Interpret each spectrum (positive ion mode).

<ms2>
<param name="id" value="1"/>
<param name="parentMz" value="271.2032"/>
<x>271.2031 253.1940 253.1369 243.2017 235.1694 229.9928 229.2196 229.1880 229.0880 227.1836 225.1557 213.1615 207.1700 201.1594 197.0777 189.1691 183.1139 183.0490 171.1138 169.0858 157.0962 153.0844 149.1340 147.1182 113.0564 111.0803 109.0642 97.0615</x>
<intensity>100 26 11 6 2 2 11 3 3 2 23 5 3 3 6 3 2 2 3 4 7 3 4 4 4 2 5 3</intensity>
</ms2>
Tentative composition C19H27O+. A better scan would help confirm this. Retention 1011 s.

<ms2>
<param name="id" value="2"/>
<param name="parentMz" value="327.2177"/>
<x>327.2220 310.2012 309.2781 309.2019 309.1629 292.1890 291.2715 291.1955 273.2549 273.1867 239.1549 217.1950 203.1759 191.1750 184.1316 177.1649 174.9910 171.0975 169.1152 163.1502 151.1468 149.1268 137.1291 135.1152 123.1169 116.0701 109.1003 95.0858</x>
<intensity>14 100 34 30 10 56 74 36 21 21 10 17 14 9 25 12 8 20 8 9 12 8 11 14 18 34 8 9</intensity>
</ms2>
Composition C18H31O5+; not identified further. A better scan would help confirm this. Much of the strong signal is not assigned to this ion. Retention 1011 s.

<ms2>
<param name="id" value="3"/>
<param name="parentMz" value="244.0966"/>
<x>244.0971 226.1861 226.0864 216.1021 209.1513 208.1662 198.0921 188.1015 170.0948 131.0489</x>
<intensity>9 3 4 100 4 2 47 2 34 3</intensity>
<assignment>"C14H14NO3+ (precursor)" "" "C14H12NO2+ (loss of H2O)" "C13H14NO2+ (loss of CO)" "" "" "C13H12NO+ (loss of CH2O2)" "" "" ""</assignment>
</ms2>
Tentatively 2-(2-formylpyrrol-1-yl)-3-phenylpropanoic acid, O=Cc1cccn1C(Cc1ccccc1)C(=O)O (C14H13NO3, [M+H]+). (p = 0.66). Retention 1012 s.
Ranked candidates for C14H13NO3 [M+H]+: 2-(2-formylpyrrol-1-yl)-3-phenylpropanoic acid, O=Cc1cccn1C(Cc1ccccc1)C(=O)O 0.66; O=C(O)C1=CCC2C(Cc3ccccc3)C(=O)N12 0.04; something else 0.30

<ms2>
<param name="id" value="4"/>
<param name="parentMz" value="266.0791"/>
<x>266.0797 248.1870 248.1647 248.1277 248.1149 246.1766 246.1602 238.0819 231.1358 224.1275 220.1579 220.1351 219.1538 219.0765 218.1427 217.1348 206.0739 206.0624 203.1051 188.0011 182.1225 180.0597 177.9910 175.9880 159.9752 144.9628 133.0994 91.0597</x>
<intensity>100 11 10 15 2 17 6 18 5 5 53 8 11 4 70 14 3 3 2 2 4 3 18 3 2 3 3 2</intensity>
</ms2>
Composition C14H13NNaO3+; not identified further. This ion alone may not settle the call. Retention 1012 s.

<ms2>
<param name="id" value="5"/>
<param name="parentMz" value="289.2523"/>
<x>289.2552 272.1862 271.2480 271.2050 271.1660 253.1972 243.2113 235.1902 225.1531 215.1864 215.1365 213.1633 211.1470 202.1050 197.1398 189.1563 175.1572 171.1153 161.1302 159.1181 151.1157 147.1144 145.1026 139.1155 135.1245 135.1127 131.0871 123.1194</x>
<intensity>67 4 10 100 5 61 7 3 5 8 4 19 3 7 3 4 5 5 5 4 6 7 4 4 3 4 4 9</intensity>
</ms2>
Tentative composition C20H33O+. A better scan would help confirm this. Much of the strong signal is not assigned to this ion. Retention 1012 s.

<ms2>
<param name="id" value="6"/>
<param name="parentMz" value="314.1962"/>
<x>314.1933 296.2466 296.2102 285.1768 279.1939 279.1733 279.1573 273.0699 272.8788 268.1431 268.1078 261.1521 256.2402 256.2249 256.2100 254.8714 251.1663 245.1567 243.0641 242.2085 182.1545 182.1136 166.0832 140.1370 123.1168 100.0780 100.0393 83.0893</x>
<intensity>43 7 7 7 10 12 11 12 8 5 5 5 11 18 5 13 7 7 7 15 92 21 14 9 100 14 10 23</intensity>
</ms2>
Neutral losses: H2O + NH3 to 279.1573, C5H8O4 to 182.1545. Tentative formulas, best first: C16H28NO5+ (36% of fragment height). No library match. Retention 1012 s.

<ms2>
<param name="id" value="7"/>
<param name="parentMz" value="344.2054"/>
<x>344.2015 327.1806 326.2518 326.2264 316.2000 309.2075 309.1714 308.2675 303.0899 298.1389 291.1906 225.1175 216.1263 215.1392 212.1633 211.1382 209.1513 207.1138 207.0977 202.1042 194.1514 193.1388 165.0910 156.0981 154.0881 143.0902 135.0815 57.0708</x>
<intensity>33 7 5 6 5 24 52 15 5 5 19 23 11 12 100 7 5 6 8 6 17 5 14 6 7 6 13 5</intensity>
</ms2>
Neutral losses: C5H8O4 to 212.1633. Small ions: 154.0881 C8H12NO2+. No formula scored well. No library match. Retention 1013 s.

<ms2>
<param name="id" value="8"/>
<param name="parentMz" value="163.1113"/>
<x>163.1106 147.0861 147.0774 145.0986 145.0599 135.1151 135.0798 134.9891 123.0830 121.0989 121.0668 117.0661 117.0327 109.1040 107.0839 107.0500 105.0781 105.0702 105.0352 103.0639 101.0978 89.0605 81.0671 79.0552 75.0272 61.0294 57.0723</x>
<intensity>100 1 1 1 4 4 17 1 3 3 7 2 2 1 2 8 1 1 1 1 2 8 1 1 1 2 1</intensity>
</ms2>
Tentative composition C11H15O+. May be an in-source fragment. Retention 1013 s.

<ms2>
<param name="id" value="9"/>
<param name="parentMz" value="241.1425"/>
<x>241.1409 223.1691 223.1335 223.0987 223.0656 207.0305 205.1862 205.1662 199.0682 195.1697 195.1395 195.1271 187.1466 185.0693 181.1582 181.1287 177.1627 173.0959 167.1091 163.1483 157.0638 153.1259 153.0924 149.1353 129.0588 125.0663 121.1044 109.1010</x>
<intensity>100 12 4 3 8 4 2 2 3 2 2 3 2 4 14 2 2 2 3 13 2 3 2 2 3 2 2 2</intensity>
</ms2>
Neutral losses: H2O to 223.1335, HCl to 205.1662, C5H8O4 to 109.1010. No formula scored well. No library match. Retention 1014 s.

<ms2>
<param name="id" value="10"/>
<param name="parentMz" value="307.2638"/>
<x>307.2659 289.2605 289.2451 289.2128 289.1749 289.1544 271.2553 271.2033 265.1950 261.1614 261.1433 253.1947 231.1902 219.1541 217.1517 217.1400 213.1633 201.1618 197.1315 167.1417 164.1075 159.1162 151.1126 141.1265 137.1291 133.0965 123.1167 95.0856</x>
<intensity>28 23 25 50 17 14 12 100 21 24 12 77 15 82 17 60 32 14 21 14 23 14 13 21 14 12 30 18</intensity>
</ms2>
Composition C20H35O2+; not identified further. A better scan would help confirm this. Much of the strong signal is not assigned to this ion. Retention 1014 s.

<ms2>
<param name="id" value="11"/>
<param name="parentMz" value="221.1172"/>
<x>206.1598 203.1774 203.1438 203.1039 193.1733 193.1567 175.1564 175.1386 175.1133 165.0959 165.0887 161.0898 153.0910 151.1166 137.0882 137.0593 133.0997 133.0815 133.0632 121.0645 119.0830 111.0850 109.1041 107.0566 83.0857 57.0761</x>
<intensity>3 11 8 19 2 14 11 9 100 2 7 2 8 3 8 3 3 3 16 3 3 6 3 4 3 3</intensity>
<assignment>"" "" "" "" "" "" "" "" "C12H15O+ (loss of CH2O2)" "" "" "" "C9H13O2+ (loss of C4H4O)" "" "" "" "" "" "" "" "" "" "" "" "" ""</assignment>
</ms2>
C13H17O3+; most likely C13H16O3 as [M+H]+. No structure assigned. (p = 0.82). Retention 1016 s.

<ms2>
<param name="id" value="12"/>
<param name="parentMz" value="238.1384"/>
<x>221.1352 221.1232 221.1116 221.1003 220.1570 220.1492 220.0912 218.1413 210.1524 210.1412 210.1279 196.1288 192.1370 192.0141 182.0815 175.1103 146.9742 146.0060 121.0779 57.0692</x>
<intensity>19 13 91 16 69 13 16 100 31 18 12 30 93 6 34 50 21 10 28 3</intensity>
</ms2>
Neutral losses: NH3 to 221.1116, C2H2O to 196.1288. No formula scored well. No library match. Retention 1016 s.

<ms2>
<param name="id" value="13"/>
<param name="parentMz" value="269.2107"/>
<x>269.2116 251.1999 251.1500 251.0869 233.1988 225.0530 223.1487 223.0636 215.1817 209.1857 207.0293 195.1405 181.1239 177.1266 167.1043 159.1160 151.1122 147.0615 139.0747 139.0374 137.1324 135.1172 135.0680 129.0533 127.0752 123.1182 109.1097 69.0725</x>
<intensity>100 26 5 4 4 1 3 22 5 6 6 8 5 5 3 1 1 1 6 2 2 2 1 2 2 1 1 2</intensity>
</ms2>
Tentative composition C16H29O3+. Retention 1017 s.

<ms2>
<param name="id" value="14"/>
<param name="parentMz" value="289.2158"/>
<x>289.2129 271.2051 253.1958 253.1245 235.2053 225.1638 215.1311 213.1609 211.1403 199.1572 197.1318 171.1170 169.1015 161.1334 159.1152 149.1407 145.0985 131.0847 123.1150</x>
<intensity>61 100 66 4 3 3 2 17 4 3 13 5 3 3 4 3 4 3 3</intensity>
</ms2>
Neutral losses: H2O to 271.2051, 2 H2O to 253.1958. Tentative formulas, best first: C19H29O2+ (50% of fragment height). The first would be C19H28O2 as [M+H]+. If C19H29O2+: main product ions: 271.2051 C19H27O+, 253.1958 C19H25+, 171.1170 C13H15+. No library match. Retention 1017 s.

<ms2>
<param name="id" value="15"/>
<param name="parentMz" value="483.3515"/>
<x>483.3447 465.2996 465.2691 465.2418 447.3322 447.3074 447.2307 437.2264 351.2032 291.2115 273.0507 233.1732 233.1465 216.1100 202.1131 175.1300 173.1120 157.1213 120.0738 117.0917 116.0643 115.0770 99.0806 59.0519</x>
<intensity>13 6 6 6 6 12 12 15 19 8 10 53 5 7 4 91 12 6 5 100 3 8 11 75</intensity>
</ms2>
Composition C24H51O9+; not identified further. A better scan would help confirm this. Retention 1017 s.

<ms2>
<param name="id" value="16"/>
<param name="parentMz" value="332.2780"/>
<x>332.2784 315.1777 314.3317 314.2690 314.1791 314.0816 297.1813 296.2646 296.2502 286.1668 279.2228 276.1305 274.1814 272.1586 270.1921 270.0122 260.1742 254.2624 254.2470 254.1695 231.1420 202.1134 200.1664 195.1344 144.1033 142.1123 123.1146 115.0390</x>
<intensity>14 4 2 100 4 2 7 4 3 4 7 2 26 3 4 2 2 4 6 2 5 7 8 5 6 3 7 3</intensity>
<assignment>"C18H38NO4+ (precursor)" "" "" "C18H36NO3+ (loss of H2O)" "" "" "" "" "" "" "" "" "" "" "" "" "" "" "C16H32NO+ (loss of C2H6O3)" "" "" "" "C11H22NO2+" "" "C7H14NO2+" "" "" ""</assignment>
</ms2>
Tentative composition C18H38NO4+. A better scan would help confirm this. (p = 0.82). Retention 1019 s.
Ranked candidates for C18H37NO4 [M+H]+: 1-dodecyl-2-(hydroxymethyl)piperidine-3,4,5-triol, CCCCCCCCCCCCN1CC(O)C(O)C(O)C1CO 0.07; 2-dodecyl-2-(hydroxymethyl)piperidine-3,4,5-triol, CCCCCCCCCCCCC1(CO)NCC(O)C(O)C1O 0.04; something else 0.89

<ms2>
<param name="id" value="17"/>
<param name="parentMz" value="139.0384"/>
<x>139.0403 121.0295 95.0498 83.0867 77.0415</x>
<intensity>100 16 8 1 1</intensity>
<assignment>"C7H7O3+ (precursor)" "C7H5O2+ (loss of H2O)" "C6H7O+ (loss of CO2)" "" ""</assignment>
</ms2>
C7H7O3+; most likely C7H6O3 as [M+H]+. No structure assigned. (p = 0.84). Retention 1019 s.
Ranked candidates for C7H6O3 [M+H]+: 3-hydroxybenzoic acid, O=C(O)c1cccc(O)c1 0.16; 4-Hydroxybenzoic acid, O=C(O)c1ccc(O)cc1 0.04; something else 0.80

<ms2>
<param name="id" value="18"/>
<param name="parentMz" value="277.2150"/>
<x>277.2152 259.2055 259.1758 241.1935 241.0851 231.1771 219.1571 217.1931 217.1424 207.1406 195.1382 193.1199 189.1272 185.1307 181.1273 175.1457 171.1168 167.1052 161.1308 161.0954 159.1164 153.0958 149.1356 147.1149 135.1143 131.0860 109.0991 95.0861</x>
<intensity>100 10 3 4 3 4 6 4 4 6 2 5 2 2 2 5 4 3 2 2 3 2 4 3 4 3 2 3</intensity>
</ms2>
Composition C18H29O2+; not identified further. Retention 1020 s.

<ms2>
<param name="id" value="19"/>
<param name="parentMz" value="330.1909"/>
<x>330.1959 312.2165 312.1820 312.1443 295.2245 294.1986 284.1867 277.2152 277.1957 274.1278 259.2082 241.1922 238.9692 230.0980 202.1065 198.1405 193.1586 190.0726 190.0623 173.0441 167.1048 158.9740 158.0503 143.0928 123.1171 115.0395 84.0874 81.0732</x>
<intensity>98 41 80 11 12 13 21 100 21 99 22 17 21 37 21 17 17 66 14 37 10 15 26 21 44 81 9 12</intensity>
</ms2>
Neutral losses: H2O to 312.1820, CH2O2 to 284.1867, C4H8 to 274.1278. Small ions: 123.1171 C9H15+. No formula scored well. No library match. Retention 1020 s.

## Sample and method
Species: Aspergillus sydowii
Instrument: TripleTOF 5600
Study design: Aspergillus sydowii was grown at optimal (1 M) and saturated (5.13 M) NaCl to study the metabolome under hypersaline stress. Culture supernatants were compared with their matching salt media controls without the fungus.
Preparation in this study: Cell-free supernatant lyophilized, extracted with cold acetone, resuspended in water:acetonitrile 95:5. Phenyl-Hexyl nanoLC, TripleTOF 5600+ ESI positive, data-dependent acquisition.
Treatment: 1 M NaCl (optimal)
Method: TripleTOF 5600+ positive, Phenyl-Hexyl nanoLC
Strain: EXF-12860
Time: 4 days
Material: culture supernatant
Project: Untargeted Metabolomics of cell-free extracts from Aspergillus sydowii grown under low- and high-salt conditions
Keywords: untargeted metabolomics, exometabolome, aspergillus
